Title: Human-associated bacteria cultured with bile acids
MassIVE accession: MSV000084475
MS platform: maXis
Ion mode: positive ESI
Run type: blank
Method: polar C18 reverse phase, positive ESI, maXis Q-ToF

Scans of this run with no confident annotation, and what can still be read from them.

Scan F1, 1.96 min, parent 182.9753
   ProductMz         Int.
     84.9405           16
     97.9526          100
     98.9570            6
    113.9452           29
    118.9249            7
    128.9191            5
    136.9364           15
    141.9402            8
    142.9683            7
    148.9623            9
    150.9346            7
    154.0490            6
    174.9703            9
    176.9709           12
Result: Reads as inorganic or metal-containing ion.

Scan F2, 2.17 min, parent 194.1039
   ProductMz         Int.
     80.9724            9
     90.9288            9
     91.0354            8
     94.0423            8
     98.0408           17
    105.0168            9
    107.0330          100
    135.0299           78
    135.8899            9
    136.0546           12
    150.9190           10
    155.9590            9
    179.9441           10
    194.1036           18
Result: Losses from the precursor: C3H9N to 135.0299. No confident formula. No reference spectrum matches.

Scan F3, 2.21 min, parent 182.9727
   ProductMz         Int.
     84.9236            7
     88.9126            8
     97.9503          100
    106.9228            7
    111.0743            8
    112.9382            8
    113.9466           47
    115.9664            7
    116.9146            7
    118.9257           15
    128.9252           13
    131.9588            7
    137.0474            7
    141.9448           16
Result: Reads as inorganic or metal-containing ion.

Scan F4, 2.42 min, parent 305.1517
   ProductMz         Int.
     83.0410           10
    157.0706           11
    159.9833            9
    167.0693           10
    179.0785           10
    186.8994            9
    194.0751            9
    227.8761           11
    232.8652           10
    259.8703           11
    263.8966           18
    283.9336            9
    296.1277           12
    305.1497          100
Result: Tentative composition C16H21N2O4+. Possibly formed in the source.

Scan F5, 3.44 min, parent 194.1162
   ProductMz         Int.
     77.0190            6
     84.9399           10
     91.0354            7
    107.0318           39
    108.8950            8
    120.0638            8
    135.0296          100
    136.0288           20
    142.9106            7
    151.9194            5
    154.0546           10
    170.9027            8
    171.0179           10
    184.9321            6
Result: Tentative composition C11H16NO2+. This scan alone may not settle the call. Some main peaks are unassigned, so the spectrum may be mixed.

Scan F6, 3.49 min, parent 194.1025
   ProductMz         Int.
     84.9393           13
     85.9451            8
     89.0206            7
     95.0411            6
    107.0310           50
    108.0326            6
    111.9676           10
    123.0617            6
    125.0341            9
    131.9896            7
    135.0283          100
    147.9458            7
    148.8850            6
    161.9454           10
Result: Tentative composition C8H12N5O+. This scan alone may not settle the call. Some main peaks are unassigned, so the spectrum may be mixed.

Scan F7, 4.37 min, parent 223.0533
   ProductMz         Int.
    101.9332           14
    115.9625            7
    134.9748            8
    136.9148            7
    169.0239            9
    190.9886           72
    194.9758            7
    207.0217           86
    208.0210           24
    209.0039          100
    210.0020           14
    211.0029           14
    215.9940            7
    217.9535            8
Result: No confident formula. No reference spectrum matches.

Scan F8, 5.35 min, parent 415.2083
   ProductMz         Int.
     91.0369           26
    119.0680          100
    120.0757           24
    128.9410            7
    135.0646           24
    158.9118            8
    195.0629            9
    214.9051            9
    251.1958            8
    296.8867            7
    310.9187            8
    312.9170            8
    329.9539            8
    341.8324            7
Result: Tentative composition C22H32NaO6+. This scan alone may not settle the call.

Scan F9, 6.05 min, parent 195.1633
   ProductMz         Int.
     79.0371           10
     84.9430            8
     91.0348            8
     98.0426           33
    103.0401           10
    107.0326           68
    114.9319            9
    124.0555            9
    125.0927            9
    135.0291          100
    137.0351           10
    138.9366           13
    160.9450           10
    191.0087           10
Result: No confident formula. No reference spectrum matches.

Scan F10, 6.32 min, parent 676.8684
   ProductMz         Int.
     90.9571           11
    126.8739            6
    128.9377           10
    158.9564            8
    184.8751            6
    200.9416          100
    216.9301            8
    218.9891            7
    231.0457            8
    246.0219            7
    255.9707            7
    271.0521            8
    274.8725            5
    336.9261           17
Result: Reads as inorganic or metal-containing ion.

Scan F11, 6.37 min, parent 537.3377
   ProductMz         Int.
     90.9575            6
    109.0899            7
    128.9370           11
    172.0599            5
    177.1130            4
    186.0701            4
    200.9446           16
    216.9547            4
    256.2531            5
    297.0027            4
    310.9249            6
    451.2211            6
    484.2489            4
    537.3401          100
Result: Tentative composition C28H50NaO8+. This scan alone may not settle the call.

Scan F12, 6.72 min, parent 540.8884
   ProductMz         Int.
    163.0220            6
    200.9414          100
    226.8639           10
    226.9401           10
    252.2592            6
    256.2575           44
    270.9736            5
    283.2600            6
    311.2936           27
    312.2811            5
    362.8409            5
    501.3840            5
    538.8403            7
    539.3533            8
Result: Reads as inorganic or metal-containing ion. This scan alone may not settle the call.

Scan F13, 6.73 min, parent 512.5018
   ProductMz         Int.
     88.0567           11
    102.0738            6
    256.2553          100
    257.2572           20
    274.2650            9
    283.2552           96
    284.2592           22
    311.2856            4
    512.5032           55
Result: Composition C32H66NO3+; not identified further. This scan alone may not settle the call. Some main peaks are unassigned, so the spectrum may be mixed.

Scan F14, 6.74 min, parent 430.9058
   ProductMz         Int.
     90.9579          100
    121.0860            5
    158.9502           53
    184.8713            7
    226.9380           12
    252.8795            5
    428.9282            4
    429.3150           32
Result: Reads as inorganic or metal-containing ion.

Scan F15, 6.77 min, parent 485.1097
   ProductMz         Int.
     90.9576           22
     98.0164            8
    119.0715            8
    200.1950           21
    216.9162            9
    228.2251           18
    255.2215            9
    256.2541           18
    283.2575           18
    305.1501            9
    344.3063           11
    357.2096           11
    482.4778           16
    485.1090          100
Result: Tentative composition C23H21F3N2NaO3S+. Another ion of the same compound would help confirm this.

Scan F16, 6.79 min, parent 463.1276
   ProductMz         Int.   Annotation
    207.0207           19
    223.0533           45
    224.0531           10
    225.0332          100
    226.0345           15
    227.0308           15
    266.9885           11
    281.0440           27
    282.0463            8
    283.0314           12
    285.0007            9
    299.0548           94
    300.0559           34
    355.0637           10 C20H12F3NS+•
Result: Tentative composition C23H22F3N2O3S+. This scan alone may not settle the call.

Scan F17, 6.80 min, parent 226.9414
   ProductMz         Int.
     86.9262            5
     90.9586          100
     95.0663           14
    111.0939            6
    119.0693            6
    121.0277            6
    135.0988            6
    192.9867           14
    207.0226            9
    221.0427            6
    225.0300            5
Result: Tentative composition C8HCl2N2O2+. This scan alone may not settle the call.

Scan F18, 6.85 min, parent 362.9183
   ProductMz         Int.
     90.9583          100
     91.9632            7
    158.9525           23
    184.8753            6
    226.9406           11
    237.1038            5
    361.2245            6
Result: Reads as inorganic or metal-containing ion. This scan alone may not settle the call.

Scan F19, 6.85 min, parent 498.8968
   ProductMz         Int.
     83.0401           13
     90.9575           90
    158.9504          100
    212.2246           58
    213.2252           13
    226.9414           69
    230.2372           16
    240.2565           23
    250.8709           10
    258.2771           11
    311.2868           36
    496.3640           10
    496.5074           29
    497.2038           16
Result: Reads as inorganic or metal-containing ion.

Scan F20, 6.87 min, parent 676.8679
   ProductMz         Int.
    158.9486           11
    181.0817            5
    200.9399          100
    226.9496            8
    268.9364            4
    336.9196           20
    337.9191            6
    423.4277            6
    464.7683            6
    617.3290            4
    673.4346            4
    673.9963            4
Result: Reads as inorganic or metal-containing ion.

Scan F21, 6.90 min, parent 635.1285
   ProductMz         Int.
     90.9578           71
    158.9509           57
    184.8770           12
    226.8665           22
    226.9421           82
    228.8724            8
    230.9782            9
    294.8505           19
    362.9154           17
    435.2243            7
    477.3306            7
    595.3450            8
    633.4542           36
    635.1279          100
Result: Reads as inorganic or metal-containing ion. This scan alone may not settle the call.

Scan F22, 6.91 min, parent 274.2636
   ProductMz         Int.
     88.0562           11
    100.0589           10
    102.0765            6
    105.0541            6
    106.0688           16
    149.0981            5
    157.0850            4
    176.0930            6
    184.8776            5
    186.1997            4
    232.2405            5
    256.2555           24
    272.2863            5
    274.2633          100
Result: No confident formula. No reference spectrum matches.

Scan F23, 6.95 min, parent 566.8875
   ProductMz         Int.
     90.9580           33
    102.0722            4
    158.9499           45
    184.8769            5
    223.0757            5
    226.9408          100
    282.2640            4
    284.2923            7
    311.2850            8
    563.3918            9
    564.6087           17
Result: Reads as inorganic or metal-containing ion.

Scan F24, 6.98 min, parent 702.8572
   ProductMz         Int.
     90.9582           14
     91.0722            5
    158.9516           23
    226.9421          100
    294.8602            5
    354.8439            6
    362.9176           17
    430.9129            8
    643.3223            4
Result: Likely salt cluster ion: C7H14O21P2Na9+. This scan alone may not settle the call.
